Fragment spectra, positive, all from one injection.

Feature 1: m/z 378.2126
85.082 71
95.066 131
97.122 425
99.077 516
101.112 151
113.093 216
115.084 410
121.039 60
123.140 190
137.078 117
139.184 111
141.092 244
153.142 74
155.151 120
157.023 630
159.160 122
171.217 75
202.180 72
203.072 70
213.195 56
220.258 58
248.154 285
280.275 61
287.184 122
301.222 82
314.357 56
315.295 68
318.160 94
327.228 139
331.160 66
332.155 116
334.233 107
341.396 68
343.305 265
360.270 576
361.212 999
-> Fragments with one fitting formula: 159.160 C7H19N4+, 141.092 C8H13O2+. tR 2 s.

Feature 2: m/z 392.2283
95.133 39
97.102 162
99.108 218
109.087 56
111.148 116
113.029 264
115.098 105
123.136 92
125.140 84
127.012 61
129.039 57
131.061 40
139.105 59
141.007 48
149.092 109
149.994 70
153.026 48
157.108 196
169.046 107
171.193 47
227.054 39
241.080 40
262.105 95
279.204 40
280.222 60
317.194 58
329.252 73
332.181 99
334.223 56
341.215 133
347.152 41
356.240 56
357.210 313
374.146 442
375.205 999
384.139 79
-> Fragments with one fitting formula: 115.098 C4H11N4+, 97.102 C7H13+. tR 6 s.

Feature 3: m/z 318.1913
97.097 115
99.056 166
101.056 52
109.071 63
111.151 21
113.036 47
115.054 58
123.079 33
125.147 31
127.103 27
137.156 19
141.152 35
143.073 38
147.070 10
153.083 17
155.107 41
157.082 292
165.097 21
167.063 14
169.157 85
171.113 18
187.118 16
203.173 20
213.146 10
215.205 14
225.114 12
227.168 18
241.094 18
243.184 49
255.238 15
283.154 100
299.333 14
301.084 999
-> Fragments with one fitting formula: 115.054 C9H7+, 99.056 C4H7N2O+. tR 42 s.

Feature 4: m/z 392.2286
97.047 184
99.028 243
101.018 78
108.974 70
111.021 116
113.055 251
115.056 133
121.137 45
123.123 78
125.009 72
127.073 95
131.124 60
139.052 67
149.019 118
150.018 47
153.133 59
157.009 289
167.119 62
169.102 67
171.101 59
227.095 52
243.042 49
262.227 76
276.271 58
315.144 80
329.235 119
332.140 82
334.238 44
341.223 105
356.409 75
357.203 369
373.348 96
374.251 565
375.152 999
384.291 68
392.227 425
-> Fragments with one fitting formula: 169.102 C13H13+, 167.119 C9H15N2O+. tR 44 s.

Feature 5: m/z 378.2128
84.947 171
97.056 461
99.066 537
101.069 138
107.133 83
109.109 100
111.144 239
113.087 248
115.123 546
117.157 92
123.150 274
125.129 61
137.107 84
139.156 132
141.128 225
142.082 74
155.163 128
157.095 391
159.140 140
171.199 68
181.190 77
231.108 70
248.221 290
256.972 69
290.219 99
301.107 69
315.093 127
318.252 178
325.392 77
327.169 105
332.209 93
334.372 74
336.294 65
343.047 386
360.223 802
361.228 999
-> Fragments with one fitting formula: 141.128 C9H17O+, 137.107 C8H13N2+, 115.123 C6H15N2+, 99.066 C3H7N4+. tR 66 s.

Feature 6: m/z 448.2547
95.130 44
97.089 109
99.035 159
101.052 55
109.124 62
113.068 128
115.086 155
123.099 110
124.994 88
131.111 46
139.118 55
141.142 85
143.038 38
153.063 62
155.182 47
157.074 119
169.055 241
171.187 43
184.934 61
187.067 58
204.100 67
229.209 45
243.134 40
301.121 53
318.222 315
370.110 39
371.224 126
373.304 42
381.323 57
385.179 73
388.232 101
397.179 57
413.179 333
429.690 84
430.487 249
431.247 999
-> Fragments with one fitting formula: 115.086 C5H11N2O+. tR 71 s.

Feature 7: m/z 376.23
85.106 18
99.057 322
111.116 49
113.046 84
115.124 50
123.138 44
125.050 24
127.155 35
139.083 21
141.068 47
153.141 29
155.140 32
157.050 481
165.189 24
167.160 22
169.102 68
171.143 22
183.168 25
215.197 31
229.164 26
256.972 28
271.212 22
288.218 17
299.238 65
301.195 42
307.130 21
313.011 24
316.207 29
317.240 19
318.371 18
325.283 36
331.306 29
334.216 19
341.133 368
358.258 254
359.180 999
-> Fragments with one fitting formula: 169.102 C13H13+, 115.124 C6H15N2+. tR 84 s.

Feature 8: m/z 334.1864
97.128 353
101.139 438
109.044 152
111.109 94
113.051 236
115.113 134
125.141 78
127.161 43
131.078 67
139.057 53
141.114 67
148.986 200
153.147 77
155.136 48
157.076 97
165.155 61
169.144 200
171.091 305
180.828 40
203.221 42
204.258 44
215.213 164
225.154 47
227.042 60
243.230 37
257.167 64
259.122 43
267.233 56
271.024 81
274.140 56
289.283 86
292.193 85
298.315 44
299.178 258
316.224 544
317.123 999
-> Fragments with one fitting formula: 171.091 C11H11N2+, 157.076 C10H9N2+, 115.113 C7H15O+. tR 96 s.

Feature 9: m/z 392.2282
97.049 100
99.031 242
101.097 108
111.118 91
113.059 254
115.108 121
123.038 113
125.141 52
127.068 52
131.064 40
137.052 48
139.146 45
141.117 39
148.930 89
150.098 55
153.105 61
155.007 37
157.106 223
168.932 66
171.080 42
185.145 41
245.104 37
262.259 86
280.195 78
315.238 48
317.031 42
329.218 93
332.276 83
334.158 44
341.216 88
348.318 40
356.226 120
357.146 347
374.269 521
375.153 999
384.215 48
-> Fragments with one fitting formula: 111.118 C8H15+, 101.097 C6H13O+. tR 99 s.

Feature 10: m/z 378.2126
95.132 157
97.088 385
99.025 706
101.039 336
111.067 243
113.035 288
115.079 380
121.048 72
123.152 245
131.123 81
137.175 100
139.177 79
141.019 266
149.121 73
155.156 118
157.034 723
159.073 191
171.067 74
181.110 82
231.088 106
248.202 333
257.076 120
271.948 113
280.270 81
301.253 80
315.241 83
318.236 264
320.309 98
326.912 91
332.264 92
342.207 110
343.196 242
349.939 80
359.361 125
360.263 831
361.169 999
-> Fragments with one fitting formula: 141.019 C6H5O4+, 101.039 C8H5+. tR 108 s.

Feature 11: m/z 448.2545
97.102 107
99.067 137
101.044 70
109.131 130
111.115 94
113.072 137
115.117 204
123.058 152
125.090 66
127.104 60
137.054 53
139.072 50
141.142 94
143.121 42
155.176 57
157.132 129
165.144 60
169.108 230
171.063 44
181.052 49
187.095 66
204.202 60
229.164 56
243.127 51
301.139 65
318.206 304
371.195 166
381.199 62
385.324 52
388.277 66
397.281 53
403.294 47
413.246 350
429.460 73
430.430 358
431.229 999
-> Fragments with one fitting formula: 113.072 C5H9N2O+, 97.102 C7H13+. tR 116 s.

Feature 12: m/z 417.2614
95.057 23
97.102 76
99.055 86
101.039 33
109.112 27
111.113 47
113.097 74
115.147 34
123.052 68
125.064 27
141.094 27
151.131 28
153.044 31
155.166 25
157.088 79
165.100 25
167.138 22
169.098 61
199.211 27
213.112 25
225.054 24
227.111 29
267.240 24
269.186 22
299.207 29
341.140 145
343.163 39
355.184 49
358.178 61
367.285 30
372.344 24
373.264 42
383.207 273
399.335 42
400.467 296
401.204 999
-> Fragments with one fitting formula: 113.097 C7H13O+, 99.055 C4H7N2O+, 97.102 C7H13+. tR 142 s.

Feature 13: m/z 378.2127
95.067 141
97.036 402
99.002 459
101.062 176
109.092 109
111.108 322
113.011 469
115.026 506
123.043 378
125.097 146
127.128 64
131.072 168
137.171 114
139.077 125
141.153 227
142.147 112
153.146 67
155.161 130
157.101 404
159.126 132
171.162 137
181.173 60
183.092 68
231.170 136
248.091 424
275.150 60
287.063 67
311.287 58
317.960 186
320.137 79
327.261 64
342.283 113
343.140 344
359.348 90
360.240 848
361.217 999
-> Fragments with one fitting formula: 157.101 C12H13+, 125.097 C8H13O+. tR 145 s.

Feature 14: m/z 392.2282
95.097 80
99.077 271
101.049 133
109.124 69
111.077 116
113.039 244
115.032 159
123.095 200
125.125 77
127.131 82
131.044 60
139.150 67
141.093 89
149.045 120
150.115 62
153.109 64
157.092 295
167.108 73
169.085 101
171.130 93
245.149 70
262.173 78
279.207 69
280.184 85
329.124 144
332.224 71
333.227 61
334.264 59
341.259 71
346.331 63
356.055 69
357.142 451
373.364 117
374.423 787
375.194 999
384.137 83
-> Fragments with one fitting formula: 113.039 C9H5+. tR 148 s.

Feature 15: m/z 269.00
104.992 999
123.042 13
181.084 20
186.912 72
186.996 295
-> Reads as salt cluster ion (C6H9O6Na4+). A better scan would help confirm this. (p = 0.88). tR 158 s.

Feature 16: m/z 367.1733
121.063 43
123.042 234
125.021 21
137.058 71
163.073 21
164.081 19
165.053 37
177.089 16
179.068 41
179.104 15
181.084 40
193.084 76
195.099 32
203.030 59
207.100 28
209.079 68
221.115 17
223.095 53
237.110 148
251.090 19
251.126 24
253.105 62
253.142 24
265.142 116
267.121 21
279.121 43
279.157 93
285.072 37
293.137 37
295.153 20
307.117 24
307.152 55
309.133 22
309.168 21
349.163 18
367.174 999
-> Unknown. tR 160 s.

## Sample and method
Acquired on: LTQ Velos ETD
Study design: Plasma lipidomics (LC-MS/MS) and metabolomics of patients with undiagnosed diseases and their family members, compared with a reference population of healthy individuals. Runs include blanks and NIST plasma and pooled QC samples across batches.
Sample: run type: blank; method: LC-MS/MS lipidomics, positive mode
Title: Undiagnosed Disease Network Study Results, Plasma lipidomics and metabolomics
